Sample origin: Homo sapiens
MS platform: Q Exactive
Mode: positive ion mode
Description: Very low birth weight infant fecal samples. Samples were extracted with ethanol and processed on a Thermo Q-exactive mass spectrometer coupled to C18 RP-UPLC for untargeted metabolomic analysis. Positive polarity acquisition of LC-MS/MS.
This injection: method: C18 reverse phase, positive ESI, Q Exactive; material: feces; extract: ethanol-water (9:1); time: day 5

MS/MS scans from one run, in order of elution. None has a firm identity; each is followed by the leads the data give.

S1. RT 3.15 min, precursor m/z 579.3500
79.0545/134 <C6H7+>,
81.0701/281 <C6H9+>,
83.0494/177 <C5H7O+>,
89.0598/316,
93.0699/200 <C7H9+>,
95.0856/256 <C7H11+>,
105.0698/159 <C8H9+>,
107.0854/208 <C8H11+>,
109.1013/183 <C8H13+>,
121.1012/133 <C9H13+>,
125.0960/153 <C8H13O+>,
126.0221/528,
131.0857/123 <C10H11+>,
133.0861/176,
133.1010/189 <C10H13+>,
159.1170/280 <C12H15+>,
183.1170/140 <C14H15+>,
201.1279/185 <C14H17O+>,
209.1329/115 <C16H17+>,
337.2527/153 <C24H33O+>,
555.2667/116,
579.3513/999 <C32H51O9+ (precursor)>
Annotation: Best ion formula, uncertain: C32H51O9+. Another ion of the same compound would help confirm this. Confidence 0.69.

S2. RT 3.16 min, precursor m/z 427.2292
59.0496/56 <C3H7O+>,
81.0701/50 <C6H9+>,
89.0598/226 <C4H9O2+>,
93.0698/45 <C7H9+>,
95.0856/78 <C7H11+>,
97.1013/46 <C7H13+>,
99.0441/81 <C5H7O2+>,
101.0598/799 <C5H9O2+>,
102.0630/59,
107.0854/62 <C8H11+>,
109.1011/63 <C8H13+>,
119.0855/52 <C9H11+>,
125.0961/71 <C8H13O+>,
127.1116/45 <C8H15O+>,
133.0859/240 <C6H13O3+>,
137.0961/58 <C9H13O+>,
143.1067/46 <C8H15O2+>,
149.0598/91 <C9H9O2+>,
165.0910/82 <C10H13O2+>,
197.1536/352 <C12H21O2+>,
198.1571/55,
427.2273/999 <C20H36NaO8+ (precursor)>
Annotation: Best ion formula, uncertain: C20H36NaO8+.

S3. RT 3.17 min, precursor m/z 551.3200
67.0546/79 <C5H7+>,
69.0340/91 <C4H5O+>,
81.0701/186 <C6H9+>,
89.0598/237 <C4H9O2+>,
93.0698/89 <C7H9+>,
95.0856/152 <C7H11+>,
97.1012/77 <C7H13+>,
107.0854/115 <C8H11+>,
109.1010/145 <C8H13+>,
119.0855/85 <C9H11+>,
121.1012/130 <C9H13+>,
123.0804/87 <C8H11O+>,
125.0962/135 <C8H13O+>,
126.0220/117,
133.0860/157 <C6H13O3+>,
133.1013/133 <C10H13+>,
135.1166/93 <C10H15+>,
147.1169/114 <C11H15+>,
159.1171/86 <C12H15+>,
290.2124/96,
295.1510/83,
551.3187/999 <C30H47O9+ (precursor)>
Annotation: Best ion formula, uncertain: C30H47O9+. Confidence 0.61.

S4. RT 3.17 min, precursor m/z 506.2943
67.0546/175 <C5H7+>,
81.0701/358 <C6H9+>,
93.0697/204 <C7H9+>,
95.0856/399 <C7H11+>,
97.1012/245 <C7H13+>,
105.0700/199 <C8H9+>,
107.0857/303 <C8H11+>,
109.1014/281 <C8H13+>,
119.0857/230 <C9H11+>,
121.1011/272 <C9H13+>,
125.0962/419 <C8H13O+>,
126.0219/224,
133.1012/248 <C10H13+>,
163.1118/305 <C11H15O+>,
181.1222/236 <C11H17O2+>,
189.1115/184 <C9H17O4+>,
191.1069/263 <C12H15O2+>,
227.1277/999 <C12H19O4+>,
245.1374/323 <C12H21O5+>,
283.1528/203 <C15H23O5+>,
453.2470/203 <C24H37O8+>,
471.2570/229 <C24H39O9+>
Annotation: Likely formula C24H40O10 ([M+NH4]+, ion C24H44NO10+). A better scan would help confirm this. Confidence 0.79.

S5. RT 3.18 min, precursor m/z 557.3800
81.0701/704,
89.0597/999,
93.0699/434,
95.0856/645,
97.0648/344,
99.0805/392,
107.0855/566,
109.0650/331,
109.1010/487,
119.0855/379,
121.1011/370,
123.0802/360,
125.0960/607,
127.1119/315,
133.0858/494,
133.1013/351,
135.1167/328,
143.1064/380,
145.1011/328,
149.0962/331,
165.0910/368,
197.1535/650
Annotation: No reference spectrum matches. Candidate ion formulas, none certain: C29H53N2O8+ (100% of fragment height); C27H58O9P+ (100% of fragment height). Low-mass fragments fit 145.1011 C11H13+, 135.1167 C10H15+, 133.1013 C10H13+, 121.1011 C9H13+, 119.0855 C9H11+, 109.1010 C8H13+, 107.0855 C8H11+, 95.0856 C7H11+, 93.0699 C7H9+, 89.0597 C4H9O2+, 81.0701 C6H9+.

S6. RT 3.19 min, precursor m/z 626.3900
69.0705/202 <C5H9+>,
81.0700/408 <C6H9+>,
87.0445/241 <C4H7O2+>,
89.0597/776 <C4H9O2+>,
93.0697/150 <C7H9+>,
95.0860/349 <C7H11+>,
97.0647/426 <C6H9O+>,
107.0859/259 <C8H11+>,
109.1011/475 <C8H13+>,
119.0860/233 <C9H11+>,
121.1020/244 <C9H13+>,
125.0969/282 <C8H13O+>,
127.1122/223 <C8H15O+>,
133.0859/415 <C6H13O3+>,
133.1016/135 <C10H13+>,
141.0189/248 <C6H5O4+>,
145.1020/296 <C11H13+>,
379.2970/436,
397.3102/603 <C27H41O2+>,
415.3214/999 <C27H43O3+>,
416.3253/271,
433.3297/461 <C27H45O4+>
Annotation: Likely formula C33H52O10 ([M+NH4]+, ion C33H56NO10+). A better scan would help confirm this. Confidence 0.86.

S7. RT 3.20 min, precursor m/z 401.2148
67.0546/28 <C5H7+>,
79.0545/27 <C6H7+>,
81.0700/66 <C6H9+>,
93.0699/36 <C7H9+>,
95.0856/50 <C7H11+>,
97.1008/27 <C7H13+>,
99.0440/36 <C5H7O2+>,
107.0853/35 <C8H11+>,
109.1013/61 <C8H13+>,
119.0855/64 <C9H11+>,
121.1012/31 <C9H13+>,
125.0960/46 <C8H13O+>,
133.1012/53 <C10H13+>,
137.0963/36 <C9H13O+>,
149.0599/59 <C9H9O2+>,
151.1118/27 <C10H15O+>,
159.1171/30 <C12H15+>,
179.1068/49 <C11H15O2+>,
189.1126/40 <C9H17O4+>,
197.1178/34 <C11H17O3+>,
231.0840/266 <C8H16NaO6+>,
401.2147/999 <C18H34NaO8+ (precursor)>
Annotation: Likely formula C18H34O8 ([M+Na]+, ion C18H34NaO8+). Confidence 0.89.

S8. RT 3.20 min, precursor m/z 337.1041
67.0546/71 <C5H7+>,
79.0545/69 <C6H7+>,
81.0701/131 <C6H9+>,
83.0857/64 <C6H11+>,
85.0285/92 <C4H5O2+>,
93.0700/136 <C7H9+>,
95.0855/196 <C7H11+>,
99.0441/63 <C5H7O2+>,
99.0803/91 <C6H11O+>,
101.0597/97 <C5H9O2+>,
105.0699/83 <C8H9+>,
107.0856/119 <C8H11+>,
109.0646/66 <C7H9O+>,
109.1011/92 <C8H13+>,
121.1013/79 <C9H13+>,
123.0802/74 <C8H11O+>,
125.0962/107 <C8H13O+>,
133.1011/107 <C10H13+>,
147.1174/84 <C11H15+>,
159.1170/62 <C12H15+>,
319.2268/93,
337.1046/999 <C18H18NaO5+ (precursor)>
Annotation: Likely formula C18H18O5 ([M+Na]+, ion C18H18NaO5+). Confidence 0.73.

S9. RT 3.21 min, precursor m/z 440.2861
87.0442/56 <C4H7O2+>,
89.0598/81 <C4H9O2+>,
95.0493/43 <C6H7O+>,
99.0441/54 <C5H7O2+>,
103.0390/499 <C4H7O3+>,
121.0860/47 <C5H13O3+>,
131.0704/44 <C6H11O3+>,
133.0859/66 <C6H13O3+>,
135.1168/57 <C10H15+>,
143.0856/42 <C11H11+>,
147.0652/68 <C6H11O4+>,
197.1536/999 <C12H21O2+>,
198.1569/121,
207.1227/52 <C9H19O5+>,
235.1176/74 <C10H19O6+>,
253.1277/47 <C10H21O7+>
Annotation: Likely formula C20H38O9 ([M+NH4]+, ion C20H42NO9+). Confidence 0.81.

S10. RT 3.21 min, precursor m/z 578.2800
79.0544/71 <C6H7+>,
81.0701/154 <C6H9+>,
83.0493/70 <C5H7O+>,
91.0543/84 <C7H7+>,
95.0492/779 <C6H7O+>,
117.0699/217 <C9H9+>,
119.0857/79 <C9H11+>,
121.0648/109 <C8H9O+>,
129.0700/84 <C10H9+>,
131.0855/186 <C10H11+>,
143.0856/987 <C11H11+>,
144.0889/110,
147.0805/128 <C10H11O+>,
155.0855/109 <C12H11+>,
157.1013/119 <C12H13+>,
159.1170/352 <C12H15+>,
183.1169/260 <C14H15+>,
201.1273/999 <C14H17O+>,
202.1308/154,
261.1482/228 <C16H21O3+>,
321.1694/95 <C18H25O5+>,
381.1910/75 <C20H29O7+>
Annotation: Likely formula C26H40O13 ([M+NH4]+, ion C26H44NO13+). Confidence 0.88.

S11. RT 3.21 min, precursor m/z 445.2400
59.0496/184 <C3H7O+>,
101.0234/73 <C4H5O3+>,
105.0335/132 <C7H5O+>,
117.0909/45 <C6H13O2+>,
145.0495/65 <C6H9O4+>,
149.0598/999 <C9H9O2+>,
150.0632/134,
159.0653/202 <C7H11O4+>,
163.0754/120 <C10H11O2+>,
193.0859/104 <C11H13O3+>,
275.1096/123,
351.1440/56,
445.2406/351 <C22H37O9+ (precursor)>
Annotation: Best ion formula, uncertain: C22H37O9+. A better scan would help confirm this. Confidence 0.80.

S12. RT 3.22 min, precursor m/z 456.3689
81.0700/133 <C6H9+>,
95.0855/171 <C7H11+>,
107.0856/181 <C8H11+>,
109.1012/137 <C8H13+>,
111.0805/113 <C7H11O+>,
121.1010/115 <C9H13+>,
129.0910/323 <C7H13O2+>,
135.1168/120 <C10H15+>,
145.1012/138 <C11H13+>,
147.1169/111 <C11H15+>,
159.1169/116 <C12H15+>,
161.1328/105 <C12H17+>,
213.1119/123 <C11H17O4+>,
227.1276/118 <C12H19O4+>,
227.1794/107 <C17H23+>,
253.1948/123,
323.2732/119 <C24H35+>,
349.2890/143,
367.3000/184 <C26H39O+>,
385.3104/999 <C26H41O2+>,
386.3136/306,
403.3208/282 <C26H43O3+>
Annotation: Likely formula C26H46O5 ([M+NH4]+, ion C26H50NO5+). Confidence 0.87.
Ranked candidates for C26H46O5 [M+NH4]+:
- CC(O)C(O)CCC(C)C1CCC2C3C(O)CC4CC(O)CCC4(C)C3CC(O)C12C 24%
- CCC(O)CCC1(C)CCC(O)C2C1CC(O)C1(C)C(C(C)CC(C)C(=O)O)CCC21 8%
- CC(CCC(O)CCO)C1CCC2C3C(O)CC4CC(O)CCC4(C)C3CC(O)C12C 6%
- other 62%

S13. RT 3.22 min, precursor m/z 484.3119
87.0442/59 <C4H7O2+>,
89.0598/95 <C4H9O2+>,
99.0441/48 <C5H7O2+>,
103.0390/458 <C4H7O3+>,
131.0703/40 <C6H11O3+>,
133.0860/56 <C6H13O3+>,
135.1168/44 <C10H15+>,
147.0652/41 <C6H11O4+>,
197.1536/999 <C12H21O2+>,
198.1570/130
Annotation: Likely formula C22H42O10 ([M+NH4]+, ion C22H46NO10+). Confidence 0.86.

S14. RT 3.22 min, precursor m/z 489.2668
67.0546/22 <C5H7+>,
81.0699/31 <C6H9+>,
93.0700/22 <C7H9+>,
95.0490/17 <C6H7O+>,
95.0857/29 <C7H11+>,
107.0855/30 <C8H11+>,
109.1011/31 <C8H13+>,
119.0853/22 <C9H11+>,
121.1012/20 <C9H13+>,
125.0962/26 <C8H13O+>,
133.1011/26 <C10H13+>,
147.1168/16 <C11H15+>,
149.0600/18 <C9H9O2+>,
173.0960/35 <C12H13O+>,
227.1276/23 <C12H19O4+>,
233.1172/19 <C14H17O3+>,
261.1305/111 <C10H22NaO6+>,
319.1360/344 <C12H24NaO8+>,
320.1392/45,
431.2607/60 <C20H40NaO8+>,
471.2558/23 <C22H40NaO9+>,
489.2669/999 <C22H42NaO10+ (precursor)>
Annotation: Likely formula C22H42O10 ([M+Na]+, ion C22H42NaO10+). Confidence 0.80.

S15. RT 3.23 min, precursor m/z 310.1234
67.0546/102 <C5H7+>,
71.0131/157,
71.0858/173 <C5H11+>,
81.0701/128 <C6H9+>,
93.0699/112 <C7H9+>,
95.0855/134 <C7H11+>,
99.0805/195 <C6H11O+>,
100.0216/533 <C4H6NS+>,
107.0855/152 <C8H11+>,
109.1012/116 <C8H13+>,
116.0165/405 <C4H6NOS+>,
118.0321/452 <C4H8NOS+>,
123.0804/107 <C8H11O+>,
125.0961/125 <C8H13O+>,
133.1011/145 <C10H13+>,
141.0909/128,
149.0963/123 <C10H13O+>,
166.9563/999 <C3H4O4PS+>,
177.1273/119,
179.1067/132,
275.2001/333,
293.2103/279
Annotation: Likely formula C12H24NO4PS ([M+H]+, ion C12H25NO4PS+). A better scan would help confirm this. Confidence 0.77.

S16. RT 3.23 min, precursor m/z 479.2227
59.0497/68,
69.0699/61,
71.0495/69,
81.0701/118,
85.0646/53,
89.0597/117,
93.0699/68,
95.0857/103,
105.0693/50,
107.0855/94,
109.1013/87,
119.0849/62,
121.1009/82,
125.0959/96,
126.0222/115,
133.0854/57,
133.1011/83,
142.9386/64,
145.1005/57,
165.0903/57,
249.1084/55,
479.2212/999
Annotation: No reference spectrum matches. No confident formula. Low-mass fragments fit 133.1011 C10H13+, 121.1009 C9H13+, 109.1013 C8H13+, 107.0855 C8H11+, 95.0857 C7H11+, 93.0699 C7H9+, 89.0597 C4H9O2+, 81.0701 C6H9+, 69.0699 C5H9+, 59.0497 C3H7O+.

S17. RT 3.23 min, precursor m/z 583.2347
81.0701/214 <C6H9+>,
83.0493/164 <C5H7O+>,
89.0598/354 <C4H9O2+>,
95.0492/558 <C6H7O+>,
95.0857/175 <C7H11+>,
105.0700/216 <C8H9+>,
107.0857/183 <C8H11+>,
117.0700/268 <C9H9+>,
119.0855/173 <C9H11+>,
126.0222/231,
131.0857/186 <C10H11+>,
133.0861/199 <C6H13O3+>,
143.0856/999 <C11H11+>,
155.0854/155 <C12H11+>,
159.1169/324 <C12H15+>,
183.1170/225 <C14H15+>,
201.1275/613 <C14H17O+>,
343.1522/223 <C18H24NaO5+>,
403.1739/285 <C20H28NaO7+>,
463.1947/337,
523.2149/424 <C24H36NaO11+>,
583.2343/685 <C26H40NaO13+ (precursor)>
Annotation: Best ion formula, uncertain: C26H40NaO13+. Confidence 0.74.

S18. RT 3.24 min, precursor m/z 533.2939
67.0546/44 <C5H7+>,
79.0544/47 <C6H7+>,
81.0701/72 <C6H9+>,
89.0599/71 <C4H9O2+>,
93.0699/65 <C7H9+>,
95.0857/87 <C7H11+>,
107.0854/85 <C8H11+>,
109.1013/74 <C8H13+>,
119.0856/59 <C9H11+>,
121.1008/51 <C9H13+>,
125.0961/69 <C8H13O+>,
133.1008/69 <C10H13+>,
149.0966/62 <C10H13O+>,
157.1015/74 <C12H13+>,
217.1230/86 <C14H17O2+>,
221.1550/59 <C14H21O2+>,
239.1646/57 <C14H23O3+>,
305.1563/152 <C12H26NaO7+>,
363.1628/295,
364.1670/42,
475.2896/59,
533.2933/999 <C24H46NaO11+ (precursor)>
Annotation: Likely formula C24H46O11 ([M+Na]+, ion C24H46NaO11+). Another ion of the same compound would help confirm this. Confidence 0.88.

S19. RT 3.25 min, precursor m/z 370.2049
67.0546/234 <C5H7+>,
69.0702/137 <C5H9+>,
79.0544/153 <C6H7+>,
81.0701/267 <C6H9+>,
91.0542/240 <C7H7+>,
93.0699/217 <C7H9+>,
95.0855/241 <C7H11+>,
105.0699/264 <C8H9+>,
107.0855/142 <C8H11+>,
109.1011/150 <C8H13+>,
116.0706/301 <C5H10NO2+>,
119.0855/357 <C9H11+>,
122.0270/448 <C3H8NO2S+>,
132.0114/883 <C4H6NO2S+>,
133.1012/245 <C10H13+>,
189.1637/396 <C14H21+>,
264.1776/186 <C16H26NS+>,
310.1828/919 <C17H28NO2S+>,
311.1858/205,
324.1989/647 <C18H30NO2S+>,
325.2020/152,
370.2044/999 <C19H32NO4S+ (precursor)>
Annotation: Likely formula C19H31NO4S ([M+H]+, ion C19H32NO4S+). Likely class: Carboxylic acids and derivatives. Confidence 0.87.

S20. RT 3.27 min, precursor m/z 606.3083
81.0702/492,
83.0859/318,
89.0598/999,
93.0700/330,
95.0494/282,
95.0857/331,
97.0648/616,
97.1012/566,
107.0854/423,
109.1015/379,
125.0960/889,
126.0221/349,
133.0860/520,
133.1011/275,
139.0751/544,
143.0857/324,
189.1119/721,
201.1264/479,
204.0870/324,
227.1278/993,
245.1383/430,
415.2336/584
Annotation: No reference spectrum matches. No confident formula. Low-mass fragments fit 143.0857 C11H11+, 133.1011 C10H13+, 109.1015 C8H13+, 107.0854 C8H11+, 97.1012 C7H13+, 95.0857 C7H11+, 93.0700 C7H9+, 89.0598 C4H9O2+, 83.0859 C6H11+, 81.0702 C6H9+.

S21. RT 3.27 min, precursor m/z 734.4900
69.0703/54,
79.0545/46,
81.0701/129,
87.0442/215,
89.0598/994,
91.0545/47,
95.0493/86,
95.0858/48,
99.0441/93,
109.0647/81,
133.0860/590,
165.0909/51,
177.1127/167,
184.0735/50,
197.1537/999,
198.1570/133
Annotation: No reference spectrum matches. No confident formula. Low-mass fragments fit 89.0598 C4H9O2+, 87.0442 C4H7O2+, 81.0701 C6H9+, 69.0703 C5H9+.

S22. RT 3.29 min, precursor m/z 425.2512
81.0700/152 <C6H9+>,
83.0858/112 <C6H11+>,
93.0699/112 <C7H9+>,
95.0856/142 <C7H11+>,
99.0443/78 <C5H7O2+>,
101.0597/212 <C5H9O2+>,
107.0856/135 <C8H11+>,
109.1012/111 <C8H13+>,
111.0805/79 <C7H11O+>,
125.0960/93 <C8H13O+>,
133.1010/82 <C10H13+>,
135.1165/82 <C10H15+>,
145.1007/79 <C11H13+>,
149.0600/192 <C9H9O2+>,
159.0443/162 <C10H7O2+>,
159.1168/112 <C12H15+>,
163.0762/75 <C10H11O2+>,
197.1533/195 <C12H21O2+>,
275.1268/118,
355.2635/667,
373.2739/204,
425.2541/999 <C23H37O7+ (precursor)>
Annotation: Best ion formula, uncertain: C23H37O7+. A better scan would help confirm this. Confidence 0.70.
